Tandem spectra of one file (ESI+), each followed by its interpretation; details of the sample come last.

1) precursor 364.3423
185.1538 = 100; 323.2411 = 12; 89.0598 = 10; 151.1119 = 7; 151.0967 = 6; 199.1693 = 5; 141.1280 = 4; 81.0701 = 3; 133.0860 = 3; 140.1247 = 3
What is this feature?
Main product ions: 199.1693 C12H23O2+, 185.1538 C11H21O2+, 151.1119 C10H15O+, 151.0967 C6H15O4+. Tentative composition C20H46NO4+. (p = 0.53). Elutes at 11.0 min.
Chance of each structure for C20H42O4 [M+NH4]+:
- 2-[2-(2-tetradecoxyethoxy)ethoxy]ethanol, CCCCCCCCCCCCCCOCCOCCOCCO: 27%
- something else: 73%

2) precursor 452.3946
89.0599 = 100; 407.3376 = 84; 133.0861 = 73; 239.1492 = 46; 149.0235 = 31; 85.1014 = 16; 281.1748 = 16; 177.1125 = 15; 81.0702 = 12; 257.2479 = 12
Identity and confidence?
Losses from the precursor: C2H7N to 407.3376. Peaks explained: 407.3376 C22H47O6+, 239.1492 C10H23O6+, 85.1014 C6H13+, 81.0702 C6H9+. Tentatively CCCCCCCCCCCCCCOCCOCCOCCOCCOCCO or a related isomer (C24H50O6, [M+NH4]+). Likely class: Organooxygen compounds. (p = 0.51). Elutes at 11.0 min.
Chance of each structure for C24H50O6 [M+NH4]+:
- CCCCCCCCCCCCCCOCCOCCOCCOCCOCCO: 27%
- something else: 73%

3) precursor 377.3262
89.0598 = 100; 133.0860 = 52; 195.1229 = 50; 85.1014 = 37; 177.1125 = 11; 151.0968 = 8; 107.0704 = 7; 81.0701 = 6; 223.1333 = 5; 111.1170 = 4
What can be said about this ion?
Fragments: 195.1229 C8H19O5+, 151.0968 C6H15O4+, 107.0704 C4H11O3+, 85.1014 C6H13+. Tentatively 2-[2-[2-(2-tridecoxyethoxy)ethoxy]ethoxy]ethanol, CCCCCCCCCCCCCOCCOCCOCCOCCO or a related isomer (C21H44O5, [M+H]+). Likely class: Organooxygen compounds. (p = 0.61). Elutes at 11.0 min.
Chance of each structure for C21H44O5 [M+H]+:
- 2-[2-[2-(2-tridecoxyethoxy)ethoxy]ethoxy]ethanol, CCCCCCCCCCCCCOCCOCCOCCOCCO: 61%
- something else: 39%

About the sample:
Source given for the study: environmental samples
Mass spectrometer: Q Exactive
Study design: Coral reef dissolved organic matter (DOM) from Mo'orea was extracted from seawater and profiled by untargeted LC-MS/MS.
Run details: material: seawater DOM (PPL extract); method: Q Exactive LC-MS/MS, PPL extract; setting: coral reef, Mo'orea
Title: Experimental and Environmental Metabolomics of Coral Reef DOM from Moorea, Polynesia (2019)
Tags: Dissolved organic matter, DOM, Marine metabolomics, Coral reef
